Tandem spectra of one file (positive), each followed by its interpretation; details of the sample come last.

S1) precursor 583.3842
83.0606 3
84.0445 7 C4H6NO+
86.0965 64 C5H12N+
101.0709 5 C4H9N2O+
120.0804 3
129.0658 7 C5H9N2O2+
131.1178 9 C6H15N2O+
141.0659 4
169.1334 4 C9H17N2O+
183.1492 19 C10H19N2O+
196.1445 20 C10H18N3O+
197.1285 24 C10H17N2O2+
211.1443 13 C11H19N2O2+
214.1550 35 C10H20N3O2+
224.1394 16 C11H18N3O2+
225.1237 14 C11H17N2O3+
229.1547 100 C11H21N2O3+
242.1499 62 C11H20N3O3+
245.1859 3
292.2014 8 C16H26N3O2+
337.2235 7
338.2071 12 C17H28N3O4+
342.2388 25 C17H32N3O4+
355.2343 55 C17H31N4O4+
565.3713 4
Which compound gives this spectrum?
C28H51N6O7+; most likely C28H50N6O7 as [M+H]+. No structure assigned. (p = 0.89). tR 180 s.

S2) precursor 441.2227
85.0285 3
86.0965 42 C5H12N+
100.1119 4 C6H14N+
114.0913 17 C6H12NO+
116.0707 6 C5H10NO2+
120.0808 26 C8H10N+
128.1069 100 C7H14NO+
162.0914 2
164.1067 4
166.0862 7 C9H12NO2+
169.1334 6 C9H17N2O+
180.1024 10 C10H14NO2+
183.1489 4 C10H19N2O+
185.1649 6 C10H21N2O+
197.1286 2
208.0970 8 C11H14NO3+
211.1440 4 C11H19N2O2+
213.1597 8 C11H21N2O2+
217.1342 3
218.1368 4
229.1537 5 C11H21N2O3+
230.1390 4
275.1750 9 C16H23N2O2+
279.1698 12 C15H23N2O3+
303.1696 5 C17H23N2O3+
321.1805 41 C17H25N2O4+
357.1805 13 C20H25N2O4+ loss of CH8O4
405.2012 2
What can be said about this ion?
C21H33N2O8+; most likely C21H32N2O8 as [M+H]+. No structure assigned. Likely class: Carboxylic acids and derivatives. (p = 0.88). tR 165 s.
Ranked candidates for C21H32N2O8 [M+H]+: CC(C)CC(NC1OC(CO)C(O)C(O)C1O)C(=O)NC(Cc1ccccc1)C(=O)O (in silico), p=0.11; something else, p=0.89

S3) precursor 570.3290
86.0965 26 C5H12N+
98.0600 16 C5H8NO+
120.0808 3
126.0549 18 C6H8NO2+
166.0857 2
167.1178 4
183.1492 34 C10H19N2O+
195.1128 11 C10H15N2O2+
211.1441 25 C11H19N2O2+
213.1239 4
229.1551 3
247.1104 2
263.1387 64 C14H19N2O3+
308.1958 7 C16H26N3O3+
360.1918 100 C19H26N3O4+
457.2445 31 C24H33N4O5+
570.3289 18 C30H44N5O6+ precursor
What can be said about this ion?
C30H44N5O6+; most likely C30H43N5O6 as [M+H]+. No structure assigned. Likely class: Polypeptides. (p = 0.89). tR 175 s.
Ranked candidates for C30H43N5O6 [M+H]+: CC(C)CC(N)C(=O)N1CCCC1C(=O)N1CCCC1C(=O)N1CCCC1C(=O)NC(Cc1ccccc1)C(=O)O, p=0.30; CCC(C)C(N)C(=O)N1CCCC1C(=O)N1CCCC1C(=O)N1CCCC1C(=O)NC(Cc1ccccc1)C(=O)O (in silico), p=0.07; something else, p=0.63

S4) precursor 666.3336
84.0443 5 C4H6NO+
86.0965 30 C5H12N+
116.0706 19 C5H10NO2+
126.0549 7 C6H8NO2+
128.1069 19 C7H14NO+
129.0658 5 C5H9N2O2+
177.0547 6 C10H9O3+
183.1501 5 C10H19N2O+
196.1442 6 C10H18N3O+
197.1286 12 C10H17N2O2+
212.1278 12 C11H18NO3+
214.1555 8 C10H20N3O2+
221.1296 6 C12H17N2O2+
239.1400 4 C12H19N2O3+
241.1910 18 C13H25N2O2+
244.1291 18 C10H18N3O4+
256.1656 11 C12H22N3O3+
263.1389 100 C14H19N2O3+
269.1861 12 C14H25N2O3+
277.1908 9 C16H25N2O2+
284.1606 9 C13H22N3O4+
305.1851 6 C17H25N2O3+
323.1600 6 C16H23N2O5+
325.2142 8
340.1870 14 C16H26N3O5+
368.1826 9 C17H26N3O6+
404.2024 5 C17H30N3O8+
420.2509 5
Best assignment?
C31H48N5O11+; most likely C31H47N5O11 as [M+H]+. No structure assigned. (p = 0.77). tR 169 s.

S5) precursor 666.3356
85.0284 8 C4H5O2+
86.0965 65 C5H12N+
116.0706 45 C5H10NO2+
128.1069 49 C7H14NO+
147.0436 11 C9H7O2+
164.1077 12 C10H14NO+
177.0547 15 C10H9O3+
183.1495 14 C10H19N2O+
194.1168 8 C11H16NO2+
197.1278 11 C10H17N2O2+
199.1800 9 C11H23N2O+
211.1445 14 C11H19N2O2+
212.1281 32 C11H18NO3+
213.1232 9 C10H17N2O3+
214.1546 11 C10H20N3O2+
229.1546 10 C11H21N2O3+
241.1910 48 C13H25N2O2+
244.1292 24 C10H18N3O4+
256.1658 9 C12H22N3O3+
263.1389 100 C14H19N2O3+
269.1856 48 C14H25N2O3+
277.1905 22 C16H25N2O2+
284.1605 11 C13H22N3O4+
305.1842 16
325.2143 25 C20H27N3O+•
340.1880 12
384.2482 10 C19H34N3O5+
420.2493 16 C22H34N3O5+
Annotation?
C31H48N5O11+; most likely C31H47N5O11 as [M+H]+. No structure assigned. This scan alone may not settle the call. (p = 0.72). tR 170 s.

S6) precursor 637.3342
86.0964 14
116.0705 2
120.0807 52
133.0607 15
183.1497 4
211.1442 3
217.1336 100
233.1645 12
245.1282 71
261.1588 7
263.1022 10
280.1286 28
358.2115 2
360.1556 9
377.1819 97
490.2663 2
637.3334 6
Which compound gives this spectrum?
Small ions: 120.0807 C8H10N+, 86.0964 C5H12N+. No formula scored well. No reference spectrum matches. tR 173 s.

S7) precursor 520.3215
86.0965 100 C5H12N+
110.0712 12 C5H8N3+
120.0808 28 C8H10N+
131.1179 17 C6H15N2O+
146.1175 12 C7H16NO2+
150.0914 10 C9H12NO+
164.1069 14 C10H14NO+
185.1650 8 C10H21N2O+
194.1176 13 C11H16NO2+
198.1125 21 C10H16NO3+
212.1282 12 C11H18NO3+
216.1228 7 C10H18NO4+
225.1230 10 C11H17N2O3+
230.1393 40 C11H20NO4+
242.1500 32 C11H20N3O3+
263.1752 65 C15H23N2O2+
265.1916 8 C15H25N2O2+
275.1751 13 C16H23N2O2+
279.1700 10 C15H23N2O3+
291.1696 32
293.1855 26
303.1700 13
311.1960 27 C16H27N2O4+
321.1797 13
339.1914 8
436.2804 34 C23H38N3O5+ loss of CH8O4
448.2809 10 C24H38N3O5+ loss of H8O4
466.2917 17 C24H40N3O6+ loss of 3 H2O
Identity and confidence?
Best ion formula, uncertain: C24H46N3O9+. Another ion of the same compound would help confirm this. (p = 0.81). tR 176 s.

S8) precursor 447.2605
86.0965 11 C5H12N+
120.0807 2
157.1335 10 C8H17N2O+
185.1284 3
263.1386 100 C14H19N2O3+
Annotation?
C23H35N4O5+; most likely C23H34N4O5 as [M+H]+. No structure assigned. Likely class: Polypeptides. This scan alone may not settle the call. (p = 0.88). tR 166 s.

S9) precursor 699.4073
86.0965 99 C5H12N+
98.0602 27 C5H8NO+
116.0706 9 C5H10NO2+
120.0807 21 C8H10N+
126.0553 31 C6H8NO2+
136.0757 70 C8H10NO+
167.0701 12 C9H11O3+
183.1491 64 C10H19N2O+
195.1133 21 C10H15N2O2+
205.0476 11 C7H5N6O2+
211.1443 62 C11H19N2O2+
229.1550 18 C11H21N2O3+
233.1283 55 C13H17N2O2+
249.1593 8 C14H21N2O2+
261.1228 66 C14H17N2O3+
263.1397 10 C14H19N2O3+
279.1341 43
308.1976 23 C16H26N3O3+
358.1775 50
360.1899 8
374.2069 21 C20H28N3O4+
376.1888 40
443.2651 32
457.2427 17
471.2623 75
556.3490 39 C30H46N5O5+
584.3444 100 C31H46N5O6+
586.3234 35 C30H44N5O7+
Identity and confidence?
Best ion formula, uncertain: C36H55N6O8+. Another ion of the same compound would help confirm this. (p = 0.50). tR 177 s.

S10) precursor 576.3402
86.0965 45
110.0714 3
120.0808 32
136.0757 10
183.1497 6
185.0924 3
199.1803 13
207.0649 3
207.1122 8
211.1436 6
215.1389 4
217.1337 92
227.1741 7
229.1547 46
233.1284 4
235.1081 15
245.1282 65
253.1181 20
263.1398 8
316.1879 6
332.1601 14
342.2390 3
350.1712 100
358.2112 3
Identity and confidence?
Small ions: 120.0808 C8H10N+, 86.0965 C5H12N+. No formula scored well. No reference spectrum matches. tR 172 s.

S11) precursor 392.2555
86.0964 100 C5H12N+
120.0807 9 C8H10N+
135.1167 8 C10H15+
166.0863 4
195.1378 5 C12H19O2+
199.1804 59 C11H23N2O+
227.1755 15 C12H23N2O2+
233.1647 4 C14H21N2O+
279.1701 4 C15H23N2O3+
Identity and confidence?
Tentatively Leu-Leu-Phe, CC(C)CC(N)C(=O)NC(CC(C)C)C(=O)NC(Cc1ccccc1)C(=O)O or a related isomer (C21H33N3O4, [M+H]+). Likely class: Polypeptides. (p = 0.52). tR 171 s.
Ranked candidates for C21H33N3O4 [M+H]+: Leu-Leu-Phe, CC(C)CC(N)C(=O)NC(CC(C)C)C(=O)NC(Cc1ccccc1)C(=O)O, p=0.21; Ile-Leu-Phe, CCC(C)C(N)C(=O)NC(CC(C)C)C(=O)NC(Cc1ccccc1)C(=O)O, p=0.05; Leu-Ile-Phe, CCC(C)C(NC(=O)C(N)CC(C)C)C(=O)NC(Cc1ccccc1)C(=O)O, p=0.05; Ile-Ile-Phe, CCC(C)C(N)C(=O)NC(C(=O)NC(Cc1ccccc1)C(=O)O)C(C)CC, p=0.04; something else, p=0.65

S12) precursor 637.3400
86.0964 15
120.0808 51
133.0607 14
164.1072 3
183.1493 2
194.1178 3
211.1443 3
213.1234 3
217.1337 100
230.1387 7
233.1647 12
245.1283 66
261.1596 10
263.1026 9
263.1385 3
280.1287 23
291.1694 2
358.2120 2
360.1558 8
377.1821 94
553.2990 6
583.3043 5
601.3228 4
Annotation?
Small ions: 120.0808 C8H10N+, 86.0964 C5H12N+. No formula scored well. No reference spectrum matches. tR 170 s.

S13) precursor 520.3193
86.0965 100 C5H12N+
110.0714 8 C5H8N3+
120.0808 48 C8H10N+
131.1180 10 C6H15N2O+
146.1174 4 C7H16NO2+
150.0915 7 C9H12NO+
164.1073 10 C10H14NO+
180.1015 4 C10H14NO2+
194.1175 6 C11H16NO2+
197.1275 6 C10H17N2O2+
198.1125 10 C10H16NO3+
212.1289 6 C11H18NO3+
214.1553 5 C10H20N3O2+
225.1238 6 C11H17N2O3+
230.1391 18 C11H20NO4+
233.1646 4 C14H21N2O+
242.1499 30 C11H20N3O3+
263.1752 40 C15H23N2O2+
275.1752 4 C16H23N2O2+
279.1700 17 C15H23N2O3+
291.1699 16
293.1857 17
303.1693 5
311.1957 11 C16H27N2O4+
321.1796 7
389.2186 4 C19H33O8+
436.2806 21 C23H38N3O5+ loss of CH8O4
466.2914 8 C24H40N3O6+ loss of 3 H2O
What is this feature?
Best ion formula, uncertain: C24H46N3O9+. Another ion of the same compound would help confirm this. (p = 0.52). tR 177 s.

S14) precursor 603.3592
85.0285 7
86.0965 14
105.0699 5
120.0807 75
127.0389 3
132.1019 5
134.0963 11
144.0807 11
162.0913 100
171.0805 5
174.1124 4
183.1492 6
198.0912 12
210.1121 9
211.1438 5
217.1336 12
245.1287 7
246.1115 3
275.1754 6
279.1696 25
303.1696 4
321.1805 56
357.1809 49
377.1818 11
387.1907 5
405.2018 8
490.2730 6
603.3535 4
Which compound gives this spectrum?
Best ion formula, uncertain: C31H48N5O7+. What was isolated is the M+1 isotope of that ion. (p = 0.68). tR 173 s.

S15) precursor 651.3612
86.0965 18 C5H12N+
120.0809 12 C8H10N+
141.1018 7 C7H13N2O+
164.1073 20 C10H14NO+
183.1489 6 C10H19N2O+
194.1178 25 C11H16NO2+
196.1330 5 C11H18NO2+
212.1281 24 C11H18NO3+
217.1345 5 C13H17N2O+
226.1185 5 C10H16N3O3+
230.1387 59 C11H20NO4+
248.1486 10 C11H22NO5+
261.1599 7 C15H21N2O2+
263.1388 100 C14H19N2O3+
277.1907 40 C16H25N2O2+
279.2066 10 C16H27N2O2+
289.1906 4 C17H25N2O2+
305.1851 24 C17H25N2O3+
307.2008 42 C17H27N2O3+
317.1867 5 C18H25N2O3+
325.2118 20 C17H29N2O4+
335.1966 32 C18H27N2O4+
343.2236 9 C17H31N2O5+
353.2073 8 C18H29N2O5+
391.1976 6
567.3212 17
597.3287 14 C32H45N4O7+ loss of 3 H2O
615.3463 7
What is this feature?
C32H51N4O10+; most likely C32H50N4O10 as [M+H]+. No structure assigned. This scan alone may not settle the call. (p = 0.71). tR 179 s.

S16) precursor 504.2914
86.0965 100 C5H12N+
116.0705 65 C5H10NO2+
128.1069 96 C7H14NO+
156.0654 4
164.1070 5 C10H14NO+
177.0543 4
194.1173 5 C11H16NO2+
199.1802 13 C11H23N2O+
212.1281 26 C11H18NO3+
213.1959 12 C12H25N2O+
227.1754 9 C12H23N2O2+
229.1545 7 C11H21N2O3+
230.1385 20 C11H20NO4+
241.1909 87 C13H25N2O2+
248.1489 14 C11H22NO5+
251.1749 3
263.1389 6 C14H19N2O3+
269.1854 64 C14H25N2O3+
277.1903 12 C16H25N2O2+
297.2170 5 C16H29N2O3+
305.1849 10
325.2116 17 C17H29N2O4+
343.2234 3
353.2071 3
384.2491 8 C19H34N3O5+
389.2283 3
420.2485 5 C22H34N3O5+ loss of CH8O4
468.2702 3
Best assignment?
C23H42N3O9+; most likely C23H41N3O9 as [M+H]+. No structure assigned. (p = 0.79). tR 171 s.

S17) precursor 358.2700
86.0965 100 C5H12N+
120.0809 2
132.1019 3
199.1805 57 C11H23N2O+
227.1754 22 C12H23N2O2+
245.1863 7 C12H25N2O3+
Best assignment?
C18H36N3O4+; most likely C18H35N3O4 as [M+H]+. No structure assigned. (p = 0.99). tR 167 s.
Ranked candidates for C18H35N3O4 [M+H]+: Leu-leu-leu, CC(C)CC(N)C(=O)NC(CC(C)C)C(=O)NC(CC(C)C)C(=O)O, p=0.15; Ile-Ile-Ile, CCC(C)C(N)C(=O)NC(C(=O)NC(C(=O)O)C(C)CC)C(C)CC, p=0.04; something else, p=0.81

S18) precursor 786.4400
86.0965 53 C5H12N+
98.0600 18 C5H8NO+
126.0551 20 C6H8NO2+
136.0757 51 C8H10NO+
147.0437 4
154.1590 4
167.1177 8 C9H15N2O+
177.0543 19 C10H9O3+
183.1493 50 C10H19N2O+
195.1137 16 C10H15N2O2+
203.1027 26 C8H15N2O4+
211.1443 35 C11H19N2O2+
233.1283 45 C13H17N2O2+
251.2115 8 C15H27N2O+
261.1229 44 C14H17N2O3+
290.1862 3
308.1955 12
316.1862 4 C14H26N3O5+
330.1818 3
358.1765 41
374.2066 21 C20H28N3O4+
443.2665 36 C24H35N4O4+
471.2603 67
556.3507 27
576.2994 4 C23H42N7O10+
584.3443 100
620.2360 3
673.3569 14
What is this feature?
Best ion formula, uncertain: C39H60N7O10+. (p = 0.58). tR 164 s.

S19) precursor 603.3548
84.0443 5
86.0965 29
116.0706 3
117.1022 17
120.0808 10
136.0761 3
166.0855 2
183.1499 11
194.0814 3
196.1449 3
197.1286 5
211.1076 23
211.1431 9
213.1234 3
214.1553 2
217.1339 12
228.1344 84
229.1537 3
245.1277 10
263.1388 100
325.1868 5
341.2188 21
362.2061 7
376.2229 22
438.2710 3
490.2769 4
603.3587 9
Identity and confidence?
Small ions: 120.0808 C8H10N+, 117.1022 C5H13N2O+, 86.0965 C5H12N+, 84.0443 C4H6NO+. No formula scored well. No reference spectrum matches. tR 178 s.

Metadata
Source: Zea mays
MS platform: Q-Exactive
Preparation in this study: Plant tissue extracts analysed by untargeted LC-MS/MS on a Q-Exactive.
Material: seed
Time: time point T2
Treatment: uninoculated control
Data set: Corn Time Laps II
Repository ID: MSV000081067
